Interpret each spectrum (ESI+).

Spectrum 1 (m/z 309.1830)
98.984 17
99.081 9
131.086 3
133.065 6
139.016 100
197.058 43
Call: Ion formula probably C14H30O5P+. Elutes at 9.9 min.
Peak assignments: 98.984 H4O4P+ | 99.081 C6H11O+ | 133.065 C9H9O+ | 139.016 C3H8O4P+ | 197.058 C6H14O5P+

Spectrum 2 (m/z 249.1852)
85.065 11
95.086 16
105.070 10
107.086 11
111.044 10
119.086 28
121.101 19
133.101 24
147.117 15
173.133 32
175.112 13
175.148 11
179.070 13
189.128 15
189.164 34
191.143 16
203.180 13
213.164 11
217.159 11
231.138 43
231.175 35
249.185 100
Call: Ion formula C16H25O2+; adduct and structure open. Elutes at 9.9 min.
Peak assignments: 85.065 C5H9O+ | 95.086 C7H11+ | 105.070 C8H9+ | 107.086 C8H11+ | 111.044 C6H7O2+ | 119.086 C9H11+ | 121.101 C9H13+ | 133.101 C10H13+ | 147.117 C11H15+ | 173.133 C13H17+ (C3H8O2 lost) | 175.112 C12H15O+ (C4H10O lost) | 175.148 C13H19+ (C3H6O2 lost) | 189.128 C13H17O+ (C3H8O lost) | 189.164 C14H21+ (C2H4O2 lost) | 191.143 C13H19O+ (C3H6O lost) | 203.180 C15H23+ (CH2O2 lost) | 213.164 C16H21+ (2 H2O lost) | 217.159 C15H21O+ (CH4O lost) | 231.175 C16H23O+ (H2O lost) | 249.185 C16H25O2+ precursor

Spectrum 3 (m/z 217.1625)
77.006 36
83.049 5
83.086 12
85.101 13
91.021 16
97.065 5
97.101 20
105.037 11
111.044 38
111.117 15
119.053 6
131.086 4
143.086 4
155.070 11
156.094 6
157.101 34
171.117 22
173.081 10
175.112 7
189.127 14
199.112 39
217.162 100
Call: Ion formula probably C12H25OS+. Elutes at 9.1 min.

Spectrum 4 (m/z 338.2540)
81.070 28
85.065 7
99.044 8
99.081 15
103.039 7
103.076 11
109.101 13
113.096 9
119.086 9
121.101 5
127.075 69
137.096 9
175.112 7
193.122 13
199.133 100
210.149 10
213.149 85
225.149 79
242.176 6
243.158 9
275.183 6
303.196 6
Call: Ion C16H36NO6+, likely [M+NH4]+ of C16H32O6; structure open. A better scan would help confirm this. Elutes at 9.5 min.
Peak assignments: 81.070 C6H9+ | 85.065 C5H9O+ | 99.044 C5H7O2+ | 99.081 C6H11O+ | 103.039 C4H7O3+ | 103.076 C5H11O2+ | 109.101 C8H13+ | 113.096 C7H13O+ | 119.086 C9H11+ | 121.101 C9H13+ | 127.075 C7H11O2+ | 137.096 C9H13O+ | 175.112 C12H15O+ | 225.149 C13H21O3+

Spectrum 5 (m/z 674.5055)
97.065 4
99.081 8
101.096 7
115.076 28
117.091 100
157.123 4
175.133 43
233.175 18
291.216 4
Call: Likely PPG (11), CC(O)COC(C)COC(C)COC(C)COC(C)COC(C)COC(C)COC(C)COC(C)COC(C)COC(C)CO (C33H68O12, [M+NH4]+). Class: Organooxygen compounds. Elutes at 9.7 min.
Peak assignments: 97.065 C6H9O+ | 99.081 C6H11O+ | 101.096 C6H13O+ | 115.076 C6H11O2+ | 117.091 C6H13O2+ | 157.123 C9H17O2+ | 175.133 C9H19O3+ | 233.175 C12H25O4+
Ranked candidates for C33H68O12 [M+NH4]+: 0.71 PPG (11), CC(O)COC(C)COC(C)COC(C)COC(C)COC(C)COC(C)COC(C)COC(C)COC(C)COC(C)CO | 0.29 something else

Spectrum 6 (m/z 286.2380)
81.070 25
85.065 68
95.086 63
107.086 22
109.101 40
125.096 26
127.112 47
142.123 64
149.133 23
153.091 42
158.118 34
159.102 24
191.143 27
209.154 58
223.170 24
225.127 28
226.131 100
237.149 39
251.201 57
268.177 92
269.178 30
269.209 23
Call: Ion formula probably C16H32NO3+. Elutes at 9.8 min.
Peak assignments: 81.070 C6H9+ | 85.065 C5H9O+ | 95.086 C7H11+ | 107.086 C8H11+ | 109.101 C8H13+ | 125.096 C8H13O+ | 127.112 C8H15O+ | 149.133 C11H17+ | 153.091 C9H13O2+ | 158.118 C8H16NO2+ | 159.102 C8H15O3+ | 191.143 C13H19O+ (C3H13NO2 lost) | 209.154 C13H21O2+ (C3H11NO lost) | 223.170 C14H23O2+ (C2H9NO lost) | 251.201 C16H27O2+ (H2O + NH3 lost)

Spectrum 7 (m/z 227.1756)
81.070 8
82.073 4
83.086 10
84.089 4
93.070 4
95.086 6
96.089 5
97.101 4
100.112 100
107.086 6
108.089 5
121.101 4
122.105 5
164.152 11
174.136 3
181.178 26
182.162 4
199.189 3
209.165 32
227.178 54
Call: Ranked ion formulas (unconfirmed): C12H23N2O2+ (score 0.87, explains 61%). If C12H23N2O2+: fragment formulas: 209.165 C12H21N2O+, 121.101 C9H13+, 107.086 C8H11+, 100.112 C6H14N+, 97.101 C7H13+, 95.086 C7H11+, 83.086 C6H11+, 81.070 C6H9+. Neutral losses: H2O to 209.165. Elutes at 9.2 min.

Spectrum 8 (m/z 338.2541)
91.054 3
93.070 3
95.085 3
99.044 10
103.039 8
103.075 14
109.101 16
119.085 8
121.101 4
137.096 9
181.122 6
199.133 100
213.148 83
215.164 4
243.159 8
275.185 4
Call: Ion C16H36NO6+, likely [M+NH4]+ of C16H32O6; structure open. Some main peaks are unassigned, so the spectrum may be mixed. Elutes at 9.3 min.

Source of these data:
Source given for the study: environmental samples
Acquired on: Q Exactive
Material: reef water dissolved organic matter
Setting: coral reef
Data set: Moorea2021 Diel PearlJam Recharge
Accession: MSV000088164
